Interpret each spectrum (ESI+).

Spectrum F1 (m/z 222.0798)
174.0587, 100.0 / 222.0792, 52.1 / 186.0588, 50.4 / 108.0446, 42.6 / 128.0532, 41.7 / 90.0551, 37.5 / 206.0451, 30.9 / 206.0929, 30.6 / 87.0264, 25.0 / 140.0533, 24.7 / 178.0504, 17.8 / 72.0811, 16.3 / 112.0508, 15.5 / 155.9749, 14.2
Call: Mass differences fit 2 H2O to 186.0588. Tentative formulas, best first: C8H16NO4S+ 0.88. The first would be C8H15NO4S as [M+H]+. Under C8H16NO4S+: main product ions: 186.0588 C8H12NO2S+, 174.0587 C7H12NO2S+, 140.0533 C7H10NS+, 128.0532 C6H10NS+, 108.0446 C6H6NO+, 90.0551 C3H8NO2+, 87.0264 C4H7S+, 72.0811 C4H10N+. Eluted at 0.4 min.

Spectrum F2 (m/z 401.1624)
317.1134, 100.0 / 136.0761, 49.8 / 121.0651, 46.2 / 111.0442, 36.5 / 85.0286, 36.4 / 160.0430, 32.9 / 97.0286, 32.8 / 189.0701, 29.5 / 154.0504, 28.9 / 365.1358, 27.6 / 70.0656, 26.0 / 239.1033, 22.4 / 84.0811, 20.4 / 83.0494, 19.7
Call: Small ions: 154.0504 C7H8NO3+, 136.0761 C8H10NO+, 121.0651 C8H9O+, 111.0442 C6H7O2+, 97.0286 C5H5O2+, 85.0286 C4H5O2+, 84.0811 C5H10N+, 83.0494 C5H7O+, 70.0656 C4H8N+. Often a marker: 136.0761 (tyrosine immonium), 84.0811 (lysine or pipecolate immonium), 70.0656 (proline immonium); isomers are possible. Eluted at 0.4 min.

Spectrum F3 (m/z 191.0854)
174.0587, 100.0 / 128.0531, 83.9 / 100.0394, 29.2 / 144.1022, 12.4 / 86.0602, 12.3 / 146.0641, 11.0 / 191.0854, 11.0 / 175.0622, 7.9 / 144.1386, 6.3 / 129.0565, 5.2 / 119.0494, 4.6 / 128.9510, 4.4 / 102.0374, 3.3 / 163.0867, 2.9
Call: Best ion formula, uncertain: C7H15N2O2S+. Likely class: Carboxylic acids and derivatives. Eluted at 0.4 min.
Peak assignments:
- 191.0854 = C7H15N2O2S+ (precursor)
- 174.0587 = C7H12NO2S+ (loss of NH3)
- 146.0641 = C6H12NOS+ (loss of CH3NO)
- 144.1022 = C7H14NO2+ (loss of HNS)
- 128.0531 = C6H10NS+ (loss of CH5NO2)
- 100.0394 = C4H6NO2+ (loss of C3H9NS)
- 86.0602 = C4H8NO+ (loss of C3H7NOS)
Ranked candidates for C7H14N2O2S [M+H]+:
- 2-(3-aminopropyl)-1,3-thiazolidine-4-carboxylic acid, NCCCC1NC(C(=O)O)CS1 9%
- CC1(C)SC(CN)NC1C(=O)O 4%
- other 87%

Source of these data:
Organism: Homo sapiens
Mass spectrometer: Q Exactive
Preparation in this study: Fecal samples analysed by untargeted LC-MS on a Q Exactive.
Material: feces
Clinical group: inflammatory bowel disease
Data set: IBD Stool Samples Metabolomics
